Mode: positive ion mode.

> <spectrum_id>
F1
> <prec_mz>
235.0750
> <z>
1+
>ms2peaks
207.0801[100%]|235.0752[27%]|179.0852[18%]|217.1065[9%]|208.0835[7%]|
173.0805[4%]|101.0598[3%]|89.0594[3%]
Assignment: C16H11O2+; most likely C16H10O2 as [M+H]+. No structure assigned. Estimated probability 0.83. Eluted at 10.7 min.
Candidates for C16H10O2 [M+H]+, with the chance of each: anthracene-9,10-dialdehyde, O=Cc1c2ccccc2c(C=O)c2ccccc12, p=0.23 | 3H-phenanthro[9,10-b]furan-2-one, O=C1Cc2c(c3ccccc3c3ccccc23)O1, p=0.10 | phenanthrene-3,6-dicarbaldehyde, O=Cc1ccc2ccc3ccc(C=O)cc3c2c1, p=0.05 | phenanthrene-2,7-dicarbaldehyde, O=Cc1ccc2c(ccc3cc(C=O)ccc32)c1, p=0.03 | other, p=0.59
Peak assignments: m/z 235.0752 precursor | m/z 207.0801 C15H11O+ (loss of CO) | m/z 179.0852 C14H11+ (loss of C2O2)

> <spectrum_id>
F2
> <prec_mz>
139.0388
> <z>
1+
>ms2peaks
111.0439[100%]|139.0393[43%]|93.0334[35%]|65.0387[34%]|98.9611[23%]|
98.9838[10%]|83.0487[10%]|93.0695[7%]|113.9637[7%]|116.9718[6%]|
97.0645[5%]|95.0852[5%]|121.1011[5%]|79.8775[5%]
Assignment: [M+H]+ of C7H6O3; best candidate, uncertain: 3,4-Dihydroxybenzaldehyde, O=Cc1ccc(O)c(O)c1. Estimated probability 0.59. Eluted at 10.8 min.
Candidates for C7H6O3 [M+H]+, with the chance of each: 3,4-Dihydroxybenzaldehyde, O=Cc1ccc(O)c(O)c1, p=0.59 | 2,3-Dihydroxybenzaldehyde, O=Cc1cccc(O)c1O, p=0.06 | 2,5-Dihydroxybenzaldehyde, O=Cc1cc(O)ccc1O, p=0.04 | other, p=0.31
Peak assignments: m/z 139.0393 precursor | m/z 111.0439 C6H7O2+ (loss of CO) | m/z 93.0334 C6H5O+ (loss of CH2O2) | m/z 83.0487 C5H7O+ (loss of C2O2) | m/z 65.0387 C5H5+ (loss of C2H2O3)

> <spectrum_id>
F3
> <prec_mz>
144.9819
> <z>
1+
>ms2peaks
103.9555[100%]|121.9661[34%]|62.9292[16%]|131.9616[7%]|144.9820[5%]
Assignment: Reads as inorganic or metal-containing ion. Estimated probability 0.80. Eluted at 10.8 min.

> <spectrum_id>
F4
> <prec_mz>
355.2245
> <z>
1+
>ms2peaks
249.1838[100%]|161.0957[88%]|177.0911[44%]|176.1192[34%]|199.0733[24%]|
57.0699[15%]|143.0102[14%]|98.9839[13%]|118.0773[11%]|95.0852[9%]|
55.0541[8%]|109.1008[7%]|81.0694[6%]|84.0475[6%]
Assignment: C16H36O6P+; most likely C16H35O6P as [M+H]+. No structure assigned. Estimated probability 0.88. Eluted at 10.9 min.
Candidates for C16H35O6P [M+H]+, with the chance of each: CCCCOCCOP(=O)(OCCCC)OCCOCCCC (in silico), p=0.16 | other, p=0.84
Peak assignments: m/z 249.1838 C16H25O2+ (loss of H11O4P) | m/z 199.0733 C6H16O5P+ (loss of C10H20O) | m/z 177.0911 C11H13O2+ (loss of C5H23O4P) | m/z 176.1192 C12H16O+• | m/z 161.0957 C11H13O+ (loss of C5H23O5P) | m/z 143.0102 C2H8O5P+ | m/z 118.0773 C9H10+• | m/z 109.1008 C8H13+ | m/z 98.9839 H4O4P+ | m/z 95.0852 C7H11+ | m/z 81.0694 C6H9+ | m/z 57.0699 C4H9+ | m/z 55.0541 C4H7+

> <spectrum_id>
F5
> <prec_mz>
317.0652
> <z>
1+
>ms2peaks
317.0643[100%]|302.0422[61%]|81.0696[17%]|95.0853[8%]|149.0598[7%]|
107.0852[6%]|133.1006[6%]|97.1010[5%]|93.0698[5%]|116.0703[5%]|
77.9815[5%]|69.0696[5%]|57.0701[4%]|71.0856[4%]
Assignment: Composition C16H13O7+; not identified further. Likely class: Flavonoids. This scan alone may not settle the call. Estimated probability 0.95. Eluted at 10.9 min.
Peak assignments: m/z 317.0643 precursor | m/z 302.0422 C15H10O7+• | m/z 149.0598 C9H9O2+ (loss of C7H4O5)

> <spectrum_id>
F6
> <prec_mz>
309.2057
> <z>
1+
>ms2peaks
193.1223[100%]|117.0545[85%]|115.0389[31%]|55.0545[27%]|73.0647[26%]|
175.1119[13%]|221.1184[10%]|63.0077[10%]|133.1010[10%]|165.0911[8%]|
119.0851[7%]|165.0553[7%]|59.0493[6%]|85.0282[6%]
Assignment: C18H29O4+; most likely C18H28O4 as [M+H]+. No structure assigned. Estimated probability 0.80. Eluted at 11.0 min.
Peak assignments: m/z 193.1223 C12H17O2+ (loss of C6H12O2) | m/z 175.1119 C12H15O+ (loss of C6H14O3) | m/z 165.0911 C10H13O2+ (loss of C8H16O2) | m/z 165.0553 C9H9O3+ (loss of C9H20O) | m/z 133.1010 C10H13+ (loss of C8H16O4) | m/z 119.0851 C9H11+ (loss of C9H18O4) | m/z 117.0545 C5H9O3+ (loss of C13H20O) | m/z 115.0389 C5H7O3+ (loss of C13H22O) | m/z 85.0282 C4H5O2+ | m/z 73.0647 C4H9O+ | m/z 63.0077 CH3O3+ | m/z 59.0493 C3H7O+ | m/z 55.0545 C4H7+

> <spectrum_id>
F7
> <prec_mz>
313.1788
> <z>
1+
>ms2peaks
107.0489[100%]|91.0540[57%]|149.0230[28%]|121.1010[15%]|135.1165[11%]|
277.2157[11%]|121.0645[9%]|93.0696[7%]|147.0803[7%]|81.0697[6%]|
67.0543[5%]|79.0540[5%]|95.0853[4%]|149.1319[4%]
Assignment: C20H25O3+; most likely C20H24O3 as [M+H]+. No structure assigned. Estimated probability 0.82. Eluted at 11.1 min.
Peak assignments: m/z 149.0230 C8H5O3+ (loss of C12H20) | m/z 147.0803 C10H11O+ (loss of C10H14O2) | m/z 135.1165 C10H15+ (loss of C10H10O3) | m/z 121.1010 C9H13+ (loss of C11H12O3) | m/z 121.0645 C8H9O+ (loss of C12H16O2) | m/z 107.0489 C7H7O+ | m/z 93.0696 C7H9+ | m/z 91.0540 C7H7+ | m/z 81.0697 C6H9+ | m/z 79.0540 C6H7+ | m/z 67.0543 C5H7+

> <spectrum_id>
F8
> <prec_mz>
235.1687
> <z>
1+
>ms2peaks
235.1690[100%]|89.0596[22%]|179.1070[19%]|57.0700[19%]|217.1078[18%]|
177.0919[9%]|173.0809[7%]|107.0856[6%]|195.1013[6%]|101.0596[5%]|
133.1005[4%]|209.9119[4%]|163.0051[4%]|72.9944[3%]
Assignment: [M+H]+ of C15H22O2; a weak lead is 3,5-Ditert-butyl-4-hydroxybenzaldehyde, CC(C)(C)c1cc(C=O)cc(C(C)(C)C)c1O or something close to it. Estimated probability 0.63. Eluted at 11.1 min.
Candidates for C15H22O2 [M+H]+, with the chance of each: 3,5-Ditert-butyl-4-hydroxybenzaldehyde, CC(C)(C)c1cc(C=O)cc(C(C)(C)C)c1O, p=0.43 | 3,5-Di-tert-butylsalicylaldehyde, CC(C)(C)c1cc(C=O)c(O)c(C(C)(C)C)c1, p=0.18 | 3,5-Di-tert-butylbenzoic acid, CC(C)(C)c1cc(C(=O)O)cc(C(C)(C)C)c1, p=0.03 | other, p=0.36
Peak assignments: m/z 235.1690 precursor | m/z 179.1070 C11H15O2+ (loss of C4H8) | m/z 133.1005 C10H13+ (loss of C5H10O2) | m/z 107.0856 C8H11+ (loss of C7H12O2) | m/z 101.0596 C5H9O2+ (loss of C10H14) | m/z 57.0700 C4H9+ (loss of C11H14O2)

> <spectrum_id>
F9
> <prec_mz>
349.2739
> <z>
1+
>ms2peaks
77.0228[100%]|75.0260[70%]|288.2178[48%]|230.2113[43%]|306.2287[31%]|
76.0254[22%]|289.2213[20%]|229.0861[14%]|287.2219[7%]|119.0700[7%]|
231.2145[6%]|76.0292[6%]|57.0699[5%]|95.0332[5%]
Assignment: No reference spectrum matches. Formula: undetermined. Low-mass fragments fit 119.0700 C5H11O3+, 77.0228 C2H5O3+. Eluted at 11.1 min.

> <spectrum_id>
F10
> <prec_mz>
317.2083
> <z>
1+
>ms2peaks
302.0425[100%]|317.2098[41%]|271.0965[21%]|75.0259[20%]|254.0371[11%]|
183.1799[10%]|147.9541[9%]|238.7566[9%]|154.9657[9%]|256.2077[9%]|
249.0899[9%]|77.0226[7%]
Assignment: Composition C18H30NaO3+; not identified further. Another ion of the same compound would help confirm this. Eluted at 11.2 min.

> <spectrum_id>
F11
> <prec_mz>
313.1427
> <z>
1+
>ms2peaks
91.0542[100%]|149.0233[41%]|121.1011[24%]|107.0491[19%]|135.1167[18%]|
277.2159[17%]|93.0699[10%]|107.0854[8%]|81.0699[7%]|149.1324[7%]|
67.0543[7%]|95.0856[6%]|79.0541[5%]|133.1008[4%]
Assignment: [M+H]+ of C19H20O4; probably Benzyl butyl phthalate, CCCCOC(=O)c1ccccc1C(=O)OCc1ccccc1 or a near isomer. Likely class: Benzene and substituted derivatives. This scan alone may not settle the call. Estimated probability 0.85. Eluted at 11.2 min.
Candidates for C19H20O4 [M+H]+, with the chance of each: Benzyl butyl phthalate, CCCCOC(=O)c1ccccc1C(=O)OCc1ccccc1, p=0.85 | other, p=0.15
Peak assignments: m/z 149.1324 C11H17+ (loss of C8H4O4) | m/z 149.0233 C8H5O3+ (loss of C11H16O) | m/z 135.1167 C10H15+ (loss of C9H6O4) | m/z 133.1008 C10H13+ (loss of C9H8O4) | m/z 121.1011 C9H13+ (loss of C10H8O4) | m/z 107.0854 C8H11+ | m/z 107.0491 C7H7O+ | m/z 95.0856 C7H11+ | m/z 93.0699 C7H9+ | m/z 91.0542 C7H7+ | m/z 81.0699 C6H9+ | m/z 79.0541 C6H7+ | m/z 67.0543 C5H7+

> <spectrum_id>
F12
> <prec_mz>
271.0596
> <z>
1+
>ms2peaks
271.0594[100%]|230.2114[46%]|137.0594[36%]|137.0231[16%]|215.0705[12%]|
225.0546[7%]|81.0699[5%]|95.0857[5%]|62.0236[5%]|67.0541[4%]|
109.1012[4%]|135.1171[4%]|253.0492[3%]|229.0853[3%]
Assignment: Composition C15H11O5+; not identified further. Eluted at 11.2 min.

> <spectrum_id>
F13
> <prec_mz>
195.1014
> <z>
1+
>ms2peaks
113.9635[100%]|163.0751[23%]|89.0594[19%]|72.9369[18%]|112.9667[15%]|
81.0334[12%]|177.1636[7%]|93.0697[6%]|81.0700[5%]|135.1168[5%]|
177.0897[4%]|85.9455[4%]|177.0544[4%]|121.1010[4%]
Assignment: C11H15O3+; most likely C11H14O3 as [M+H]+. No structure assigned. Some main peaks are unassigned, so the spectrum may be mixed. Eluted at 11.3 min.

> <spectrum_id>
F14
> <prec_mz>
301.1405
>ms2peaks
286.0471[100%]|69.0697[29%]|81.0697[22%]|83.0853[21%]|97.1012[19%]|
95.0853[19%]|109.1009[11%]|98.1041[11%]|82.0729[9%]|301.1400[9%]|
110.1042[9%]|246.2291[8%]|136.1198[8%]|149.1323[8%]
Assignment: Tentative composition C16H22NaO4+. Estimated probability 0.61. Eluted at 11.3 min.
Peak assignments: m/z 301.1400 precursor | m/z 149.1323 C11H17+ (loss of C5H5NaO4) | m/z 109.1009 C8H13+ (loss of C8H9NaO4) | m/z 97.1012 C7H13+ | m/z 95.0853 C7H11+ | m/z 83.0853 C6H11+ | m/z 81.0697 C6H9+ | m/z 69.0697 C5H9+

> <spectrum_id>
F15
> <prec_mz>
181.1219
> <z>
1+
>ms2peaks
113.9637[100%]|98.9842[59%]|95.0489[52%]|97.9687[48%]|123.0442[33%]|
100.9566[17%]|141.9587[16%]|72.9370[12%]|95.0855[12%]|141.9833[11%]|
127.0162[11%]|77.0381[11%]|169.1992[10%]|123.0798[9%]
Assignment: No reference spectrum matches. Formula: undetermined. Low-mass fragments fit 123.0442 C7H7O2+, 95.0855 C7H11+, 95.0489 C6H7O+, 77.0381 C6H5+. Eluted at 11.3 min.

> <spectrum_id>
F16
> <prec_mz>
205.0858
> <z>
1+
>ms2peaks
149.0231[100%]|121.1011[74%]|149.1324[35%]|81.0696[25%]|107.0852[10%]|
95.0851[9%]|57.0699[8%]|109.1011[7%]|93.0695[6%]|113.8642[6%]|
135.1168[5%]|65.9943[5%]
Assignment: [M+H-H2O]+ of C12H14O4; best candidate, uncertain: Monobutyl phthalate, CCCCOC(=O)c1ccccc1C(=O)O. Likely class: Benzene and substituted derivatives. Estimated probability 0.55. Eluted at 11.4 min.
Candidates for C12H14O4 [M+H-H2O]+, with the chance of each: Monobutyl phthalate, CCCCOC(=O)c1ccccc1C(=O)O, p=0.55 | other, p=0.45
Peak assignments: m/z 149.0231 C8H5O3+ (loss of C4H8) | m/z 121.1011 C9H13+ (loss of C3O3) | m/z 107.0852 C8H11+ (loss of C4H2O3) | m/z 93.0695 C7H9+ (loss of C5H4O3) | m/z 81.0696 C6H9+ (loss of C6H4O3) | m/z 57.0699 C4H9+ (loss of C8H4O3)

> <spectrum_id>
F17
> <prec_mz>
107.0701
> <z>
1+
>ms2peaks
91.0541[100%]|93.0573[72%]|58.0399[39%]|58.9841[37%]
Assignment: Tentative composition C4H11O3+. Some main peaks are unassigned, so the spectrum may be mixed. Eluted at 11.4 min.

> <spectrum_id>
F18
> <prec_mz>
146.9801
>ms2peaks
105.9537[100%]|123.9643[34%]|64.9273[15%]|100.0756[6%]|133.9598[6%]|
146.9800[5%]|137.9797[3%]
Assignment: Reads as inorganic or metal-containing ion. This scan alone may not settle the call. Estimated probability 0.78. Eluted at 11.5 min.

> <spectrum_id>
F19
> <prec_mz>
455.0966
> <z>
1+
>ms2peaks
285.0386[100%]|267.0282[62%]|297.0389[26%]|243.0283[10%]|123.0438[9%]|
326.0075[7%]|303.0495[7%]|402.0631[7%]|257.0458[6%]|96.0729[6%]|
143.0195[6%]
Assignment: Tentative composition C23H19O10+. Estimated probability 0.73. Eluted at 11.7 min.
Candidates for C23H18O10 [M+H]+, with the chance of each: [4-(5,6,7-triacetyloxy-4-oxochromen-2-yl)phenyl] acetate, CC(=O)Oc1ccc(-c2cc(=O)c3c(OC(C)=O)c(OC(C)=O)c(OC(C)=O)cc3o2)cc1, p=0.14 | [4-(5,6,7-triacetyloxy-4-oxochromen-3-yl)phenyl] acetate, CC(=O)Oc1ccc(-c2coc3cc(OC(C)=O)c(OC(C)=O)c(OC(C)=O)c3c2=O)cc1, p=0.03 | other, p=0.83
Peak assignments: m/z 303.0495 C15H11O7+ (loss of C8H8O3) | m/z 297.0389 C16H9O6+ (loss of C7H10O4) | m/z 285.0386 C15H9O6+ (loss of C8H10O4) | m/z 243.0283 C13H7O5+ | m/z 123.0438 C7H7O2+

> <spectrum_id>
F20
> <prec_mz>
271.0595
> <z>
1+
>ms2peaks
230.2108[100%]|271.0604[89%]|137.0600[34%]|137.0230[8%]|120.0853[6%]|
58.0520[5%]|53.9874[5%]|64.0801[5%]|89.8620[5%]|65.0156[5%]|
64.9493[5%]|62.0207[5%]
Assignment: Composition C15H11O5+; not identified further. This scan alone may not settle the call. Eluted at 11.9 min.

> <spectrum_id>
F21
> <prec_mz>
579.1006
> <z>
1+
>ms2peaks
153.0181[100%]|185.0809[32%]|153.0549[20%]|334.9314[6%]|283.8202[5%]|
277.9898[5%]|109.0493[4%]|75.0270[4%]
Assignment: C22H27O16S+; most likely C22H26O16S as [M+H]+. No structure assigned. Estimated probability 0.71. Eluted at 12.2 min.
Candidates for C22H26O16S [M+H]+, with the chance of each: COc1cc(OC2OC(COS(=O)(=O)O)C(O)C(OC(=O)c3cc(O)c(O)c(O)c3)C2O)cc(OC)c1OC, p=0.18 | other, p=0.82
Peak assignments: m/z 185.0809 C9H13O4+ | m/z 153.0549 C8H9O3+ | m/z 153.0181 C7H5O4+ | m/z 109.0493 C3H9O4+ | m/z 75.0270 C3H7S+

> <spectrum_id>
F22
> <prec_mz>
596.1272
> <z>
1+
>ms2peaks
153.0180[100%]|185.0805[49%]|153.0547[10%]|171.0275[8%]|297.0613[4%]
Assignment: [M+NH4]+ of C22H26O16S; a weak lead is COc1cc(OC2OC(COS(=O)(=O)O)C(O)C(OC(=O)c3cc(O)c(O)c(O)c3)C2O)cc(OC)c1OC or something close to it. Estimated probability 0.51. Eluted at 12.4 min.
Candidates for C22H26O16S [M+NH4]+, with the chance of each: COc1cc(OC2OC(COS(=O)(=O)O)C(O)C(OC(=O)c3cc(O)c(O)c(O)c3)C2O)cc(OC)c1OC, p=0.38 | other, p=0.62
Peak assignments: m/z 185.0805 C9H13O4+ | m/z 153.0547 C8H9O3+ | m/z 153.0180 C7H5O4+

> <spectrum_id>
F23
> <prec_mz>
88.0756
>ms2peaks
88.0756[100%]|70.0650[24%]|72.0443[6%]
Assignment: C4H10NO+; most likely C4H9NO as [M+H]+. No structure assigned. This scan alone may not settle the call. Estimated probability 0.90. Eluted at 12.5 min.
Candidates for C4H9NO [M+H]+, with the chance of each: 2-(1-Aziridinyl)ethanol, OCCN1CC1, p=0.26 | 3-aminobut-3-en-2-ol, C=C(N)C(C)O, p=0.05 | 2-(methylamino)prop-2-en-1-ol, C=C(CO)NC, p=0.04 | other, p=0.65
Peak assignments: m/z 88.0756 precursor | m/z 72.0443 C3H6NO+ (loss of CH4) | m/z 70.0650 C4H8N+ (loss of H2O)

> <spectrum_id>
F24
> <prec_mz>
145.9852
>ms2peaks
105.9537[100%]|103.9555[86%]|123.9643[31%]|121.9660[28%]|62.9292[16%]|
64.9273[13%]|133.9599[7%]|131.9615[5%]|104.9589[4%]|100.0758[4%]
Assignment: Reads as inorganic or metal-containing ion. Estimated probability 0.80. Eluted at 12.7 min.

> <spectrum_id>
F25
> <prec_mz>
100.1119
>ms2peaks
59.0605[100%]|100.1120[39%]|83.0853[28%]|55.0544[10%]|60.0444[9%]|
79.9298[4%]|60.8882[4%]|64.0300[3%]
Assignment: Composition C6H14N+; not identified further. Eluted at 12.7 min.

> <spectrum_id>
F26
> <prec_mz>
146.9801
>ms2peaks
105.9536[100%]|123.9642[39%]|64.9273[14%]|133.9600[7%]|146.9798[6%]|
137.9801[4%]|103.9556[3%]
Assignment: Reads as inorganic or metal-containing ion. Estimated probability 0.80. Eluted at 13.1 min.

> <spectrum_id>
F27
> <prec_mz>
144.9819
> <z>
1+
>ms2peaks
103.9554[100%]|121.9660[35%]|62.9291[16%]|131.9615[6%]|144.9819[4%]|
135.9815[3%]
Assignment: Reads as inorganic or metal-containing ion. Estimated probability 0.80. Eluted at 13.5 min.

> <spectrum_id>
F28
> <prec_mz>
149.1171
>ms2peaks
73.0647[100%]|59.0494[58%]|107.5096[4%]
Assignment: C7H17O3+; most likely C7H16O3 as [M+H]+. No structure assigned. Likely class: Organooxygen compounds. Estimated probability 0.98. Eluted at 13.5 min.
Candidates for C7H16O3 [M+H]+, with the chance of each: 1-(1-methoxypropan-2-yloxy)propan-2-ol, COCC(C)OCC(C)O, p=0.21 | 2-(2-methoxypropoxy)propan-1-ol, COC(C)COC(C)CO, p=0.03 | other, p=0.76
Peak assignments: m/z 73.0647 C4H9O+ (loss of C3H8O2) | m/z 59.0494 C3H7O+ (loss of C4H10O2)

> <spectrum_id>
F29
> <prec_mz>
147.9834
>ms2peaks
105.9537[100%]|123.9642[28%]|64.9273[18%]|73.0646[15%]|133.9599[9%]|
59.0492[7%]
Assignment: Reads as inorganic or metal-containing ion. Estimated probability 0.80. Eluted at 13.6 min.

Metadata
Listed for the study as a whole: Aspergillaceae sp., Meruliaceae sp.
Acquired on: Q Exactive Plus
Extract: 50/50 methanol/water
Material: unwetted wood shavings
Data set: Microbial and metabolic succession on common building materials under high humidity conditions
Keywords: metabolomics, built environment, wood
